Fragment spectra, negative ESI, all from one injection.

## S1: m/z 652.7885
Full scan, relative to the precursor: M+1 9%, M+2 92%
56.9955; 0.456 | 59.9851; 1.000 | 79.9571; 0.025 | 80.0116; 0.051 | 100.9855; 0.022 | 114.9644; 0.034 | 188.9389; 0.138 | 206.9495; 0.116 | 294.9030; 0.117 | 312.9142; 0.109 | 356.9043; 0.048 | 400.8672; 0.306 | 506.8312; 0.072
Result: Reads as inorganic or metal-containing ion. Eluted at 950 s. Collision energy 77.

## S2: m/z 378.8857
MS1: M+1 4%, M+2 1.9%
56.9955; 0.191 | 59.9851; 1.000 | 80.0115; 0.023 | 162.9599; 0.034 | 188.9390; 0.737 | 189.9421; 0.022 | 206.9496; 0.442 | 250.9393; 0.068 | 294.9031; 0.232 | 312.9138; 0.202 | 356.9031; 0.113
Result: Reads as inorganic or metal-containing ion. Eluted at 948 s. Collision energy 77.

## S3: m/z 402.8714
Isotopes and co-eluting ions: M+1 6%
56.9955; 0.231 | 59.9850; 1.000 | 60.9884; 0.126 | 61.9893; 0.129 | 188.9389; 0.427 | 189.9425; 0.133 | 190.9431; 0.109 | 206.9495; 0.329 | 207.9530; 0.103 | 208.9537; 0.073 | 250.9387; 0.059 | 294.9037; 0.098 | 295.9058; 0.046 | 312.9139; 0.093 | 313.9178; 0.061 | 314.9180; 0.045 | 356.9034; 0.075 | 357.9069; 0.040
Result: Reads as inorganic or metal-containing ion. Eluted at 953 s. Collision energy 77.

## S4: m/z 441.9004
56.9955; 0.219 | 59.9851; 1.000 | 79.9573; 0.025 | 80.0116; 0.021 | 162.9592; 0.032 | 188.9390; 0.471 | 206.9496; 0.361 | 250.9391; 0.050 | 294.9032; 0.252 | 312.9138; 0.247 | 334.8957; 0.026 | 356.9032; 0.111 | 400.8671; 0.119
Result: Reads as inorganic or metal-containing ion. The spectrum may be mixed. Eluted at 949 s. Collision energy 77.

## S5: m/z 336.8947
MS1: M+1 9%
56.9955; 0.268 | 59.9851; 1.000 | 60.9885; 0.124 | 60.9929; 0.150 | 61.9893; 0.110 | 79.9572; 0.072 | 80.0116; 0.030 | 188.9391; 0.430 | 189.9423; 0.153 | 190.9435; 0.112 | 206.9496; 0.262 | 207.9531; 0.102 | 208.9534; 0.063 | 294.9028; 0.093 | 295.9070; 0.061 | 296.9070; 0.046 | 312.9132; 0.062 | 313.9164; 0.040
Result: Reads as inorganic or metal-containing ion. Eluted at 952 s. Collision energy 77.

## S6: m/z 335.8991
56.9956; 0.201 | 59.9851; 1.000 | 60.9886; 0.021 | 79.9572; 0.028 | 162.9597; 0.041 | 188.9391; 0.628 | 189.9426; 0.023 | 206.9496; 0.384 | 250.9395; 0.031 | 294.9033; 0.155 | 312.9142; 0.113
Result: Reads as inorganic or metal-containing ion. Eluted at 948 s. Collision energy 77.

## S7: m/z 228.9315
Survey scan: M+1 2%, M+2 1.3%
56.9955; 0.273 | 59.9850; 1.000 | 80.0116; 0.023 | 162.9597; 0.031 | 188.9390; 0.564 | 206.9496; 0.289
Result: Reads as inorganic or metal-containing ion. Eluted at 951 s. Collision energy 77.

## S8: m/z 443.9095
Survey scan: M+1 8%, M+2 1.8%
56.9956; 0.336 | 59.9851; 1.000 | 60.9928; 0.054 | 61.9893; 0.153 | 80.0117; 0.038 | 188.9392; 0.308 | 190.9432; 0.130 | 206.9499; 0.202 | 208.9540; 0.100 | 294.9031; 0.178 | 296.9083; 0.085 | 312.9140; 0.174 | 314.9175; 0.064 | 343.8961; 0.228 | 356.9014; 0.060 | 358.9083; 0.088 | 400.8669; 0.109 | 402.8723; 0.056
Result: Reads as inorganic or metal-containing ion. Eluted at 949 s. Collision energy 77.

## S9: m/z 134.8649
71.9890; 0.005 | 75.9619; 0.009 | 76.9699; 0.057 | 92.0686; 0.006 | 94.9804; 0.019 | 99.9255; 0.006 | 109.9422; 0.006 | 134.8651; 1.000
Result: Reads as inorganic or metal-containing ion. Eluted at 954 s. Collision energy 77.

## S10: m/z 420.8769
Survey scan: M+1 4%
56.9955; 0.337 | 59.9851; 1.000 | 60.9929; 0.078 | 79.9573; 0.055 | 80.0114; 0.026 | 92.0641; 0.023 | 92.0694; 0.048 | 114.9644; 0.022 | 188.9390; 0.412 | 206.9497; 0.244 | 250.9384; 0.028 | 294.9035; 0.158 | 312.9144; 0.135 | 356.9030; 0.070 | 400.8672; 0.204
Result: Reads as inorganic or metal-containing ion. Eluted at 953 s. Collision energy 77.

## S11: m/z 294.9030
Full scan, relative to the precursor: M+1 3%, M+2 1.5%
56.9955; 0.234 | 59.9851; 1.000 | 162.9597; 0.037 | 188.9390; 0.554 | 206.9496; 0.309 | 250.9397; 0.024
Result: Reads as inorganic or metal-containing ion. Eluted at 956 s. Collision energy 77.

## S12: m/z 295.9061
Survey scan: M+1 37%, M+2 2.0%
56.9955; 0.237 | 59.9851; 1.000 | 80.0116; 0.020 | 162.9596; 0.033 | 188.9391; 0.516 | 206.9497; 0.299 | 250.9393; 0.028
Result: Reads as inorganic or metal-containing ion. Eluted at 951 s. Collision energy 77.

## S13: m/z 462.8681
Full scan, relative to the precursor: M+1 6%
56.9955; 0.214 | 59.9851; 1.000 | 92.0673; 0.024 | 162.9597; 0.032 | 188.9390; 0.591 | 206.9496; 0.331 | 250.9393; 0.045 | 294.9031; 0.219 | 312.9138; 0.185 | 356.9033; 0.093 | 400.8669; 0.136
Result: Reads as inorganic or metal-containing ion. Eluted at 949 s. Collision energy 77.

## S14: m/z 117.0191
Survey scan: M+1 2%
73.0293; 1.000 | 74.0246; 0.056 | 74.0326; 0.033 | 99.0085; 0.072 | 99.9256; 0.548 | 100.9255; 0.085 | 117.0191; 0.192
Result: [M-H]- of C4H6O4, probably Succinic acid, O=C(O)CCC(=O)O. Eluted at 950 s. Collision energy 77.
Ranked candidates for C4H6O4 [M-H]-: Succinic acid, O=C(O)CCC(=O)O 0.75 | other 0.25
Annotated peaks: 73.0293 C3H5O2- | 99.0085 C4H3O3- | 117.0191 C4H5O4- (precursor)

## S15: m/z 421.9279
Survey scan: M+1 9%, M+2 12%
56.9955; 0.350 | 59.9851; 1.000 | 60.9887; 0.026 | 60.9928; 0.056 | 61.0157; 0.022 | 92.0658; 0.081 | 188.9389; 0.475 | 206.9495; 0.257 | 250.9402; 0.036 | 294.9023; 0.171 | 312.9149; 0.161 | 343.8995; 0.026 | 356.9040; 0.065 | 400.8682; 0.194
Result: Reads as inorganic or metal-containing ion. Eluted at 953 s. Collision energy 77.

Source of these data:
Instrument: Thermo Q Exactive Orbitrap
Run type: pooled QC
Method: MS/MS negative mode
This injection: material: Cultured cells; chromatography: HILIC; SeQuant ZIC-pHILIC (150 x 4.2 mm, 5 um)
Data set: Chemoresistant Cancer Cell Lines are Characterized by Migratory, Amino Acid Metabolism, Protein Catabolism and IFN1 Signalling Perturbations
